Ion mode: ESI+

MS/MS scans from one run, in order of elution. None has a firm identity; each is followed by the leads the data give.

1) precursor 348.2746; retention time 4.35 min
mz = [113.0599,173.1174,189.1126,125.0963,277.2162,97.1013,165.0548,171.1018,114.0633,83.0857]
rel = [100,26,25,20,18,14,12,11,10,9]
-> Best ion formula, uncertain: C18H38NO5+. (p = 0.78).
Peak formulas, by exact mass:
83.0857: C6H11+
97.1013: C7H13+
113.0599: C6H9O2+
125.0963: C8H13O+
171.1018: C9H15O3+
173.1174: C9H17O3+
189.1126: C9H17O4+
277.2162: C18H29O2+ loss of H9NO3

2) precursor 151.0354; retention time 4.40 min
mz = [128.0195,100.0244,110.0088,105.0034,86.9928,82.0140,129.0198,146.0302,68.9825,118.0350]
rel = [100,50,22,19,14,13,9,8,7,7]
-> Likely magnesium adduct ion: MgC5H7N2O2+. (p = 0.79)

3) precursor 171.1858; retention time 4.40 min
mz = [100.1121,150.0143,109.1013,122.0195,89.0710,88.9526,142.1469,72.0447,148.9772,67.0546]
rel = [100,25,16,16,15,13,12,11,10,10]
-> Ion C10H23N2+, likely [M+H]+ of C10H22N2; structure open. (p = 0.84).
Peak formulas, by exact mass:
67.0546: C5H7+
100.1121: C6H14N+ loss of C4H9N

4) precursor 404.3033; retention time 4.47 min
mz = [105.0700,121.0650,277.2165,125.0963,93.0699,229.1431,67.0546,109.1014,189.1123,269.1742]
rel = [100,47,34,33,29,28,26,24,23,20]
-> Small ions: 125.0963 C8H13O+, 121.0650 C8H9O+, 109.1014 C8H13+, 105.0700 C8H9+, 93.0699 C7H9+, 67.0546 C5H7+. No formula scored well. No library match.

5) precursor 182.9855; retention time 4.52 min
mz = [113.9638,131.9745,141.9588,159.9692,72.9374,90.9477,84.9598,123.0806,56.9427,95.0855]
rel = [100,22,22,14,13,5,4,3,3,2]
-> Reads as inorganic or metal-containing ion. (p = 0.80)

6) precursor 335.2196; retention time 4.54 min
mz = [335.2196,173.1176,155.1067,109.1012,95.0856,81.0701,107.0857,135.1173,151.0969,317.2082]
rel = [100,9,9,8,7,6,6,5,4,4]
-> Best ion formula, uncertain: C18H32NaO4+. This scan alone may not settle the call. (p = 0.87).
Peak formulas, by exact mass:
81.0701: C6H9+
95.0856: C7H11+
107.0857: C8H11+
109.1012: C8H13+
135.1173: C10H15+
151.0969: C6H15O4+
155.1067: C9H15O2+
173.1176: C9H17O3+
317.2082: C18H30NaO3+ loss of H2O
335.2196: precursor

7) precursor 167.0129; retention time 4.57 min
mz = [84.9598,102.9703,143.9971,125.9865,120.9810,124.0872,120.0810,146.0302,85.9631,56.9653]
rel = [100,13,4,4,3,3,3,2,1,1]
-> Reads as inorganic or metal-containing ion. (p = 0.80)

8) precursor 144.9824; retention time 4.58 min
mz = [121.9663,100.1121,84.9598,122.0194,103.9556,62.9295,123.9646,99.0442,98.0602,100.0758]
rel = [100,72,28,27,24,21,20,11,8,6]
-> Reads as inorganic or metal-containing ion. This scan alone may not settle the call. (p = 0.78)

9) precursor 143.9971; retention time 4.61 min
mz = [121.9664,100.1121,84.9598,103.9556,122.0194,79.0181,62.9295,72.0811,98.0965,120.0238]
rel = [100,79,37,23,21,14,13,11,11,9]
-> Small ions: 79.0181 C5H3O+. No formula scored well. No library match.

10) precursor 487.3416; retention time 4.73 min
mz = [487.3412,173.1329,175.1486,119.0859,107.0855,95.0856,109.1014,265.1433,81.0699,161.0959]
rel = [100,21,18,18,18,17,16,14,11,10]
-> Ion C30H47O5+, likely [M+H]+ of C30H46O5; structure open. Class: Prenol lipids. (p = 0.89).
Candidates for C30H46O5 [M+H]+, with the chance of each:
CC1(C(=O)O)CCC2(C)CCC3(C)C(=CC(=O)C4C5(C)CC(O)C(O)C(C)(C)C5CCC43C)C2C1: 0.13
24-Hydroxyglycyrrhetic acid, CC1(C(=O)O)CCC2(C)CCC3(C)C(=CC(=O)C4C5(C)CCC(O)C(C)(CO)C5CCC43C)C2C1: 0.04
CC1(C(=O)O)CCC2(C)CCC3(C)C(=CC(=O)C4C5(C)CCC(O)C(C)(C)C5C(O)CC43C)C2C1: 0.03
Glabric acid, CC12CCC3(C)C(=CC(=O)C4C5(C)CCC(O)C(C)(C)C5CCC43C)C1CC(C)(C(=O)O)C(O)C2: 0.03
something else: 0.77
Peak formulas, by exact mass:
81.0699: C6H9+
95.0856: C7H11+
107.0855: C8H11+
109.1014: C8H13+
119.0859: C9H11+
161.0959: C11H13O+
173.1329: C13H17+
175.1486: C13H19+
265.1433: C15H21O4+
487.3412: precursor

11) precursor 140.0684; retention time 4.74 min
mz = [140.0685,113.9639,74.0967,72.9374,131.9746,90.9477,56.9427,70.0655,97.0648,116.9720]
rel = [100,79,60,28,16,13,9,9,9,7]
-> Small ions: 70.0655 C4H8N+. No formula scored well. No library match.

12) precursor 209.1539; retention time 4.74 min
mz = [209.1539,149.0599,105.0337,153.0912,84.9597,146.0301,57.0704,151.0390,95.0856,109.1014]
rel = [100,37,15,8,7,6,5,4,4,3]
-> Best ion formula, uncertain: C13H21O2+.

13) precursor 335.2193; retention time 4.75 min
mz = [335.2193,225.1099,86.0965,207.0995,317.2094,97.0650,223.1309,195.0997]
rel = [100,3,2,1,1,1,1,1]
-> Precursor loses H2O to 317.2094. Small ions: 97.0650 C6H9O+, 86.0965 C5H12N+. Commonly read as 86.0965 (leucine or isoleucine immonium), though other structures fit. No formula scored well. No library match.

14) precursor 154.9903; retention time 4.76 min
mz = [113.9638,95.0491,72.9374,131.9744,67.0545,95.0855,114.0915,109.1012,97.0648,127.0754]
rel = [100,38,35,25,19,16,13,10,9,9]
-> Likely iron adduct ion: FeC4H7N2O+. (p = 0.96)

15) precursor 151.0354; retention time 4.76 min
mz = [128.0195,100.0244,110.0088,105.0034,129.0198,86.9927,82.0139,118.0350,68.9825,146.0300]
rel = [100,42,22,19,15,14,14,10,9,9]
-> Likely magnesium adduct ion: MgC5H7N2O2+. (p = 0.79)
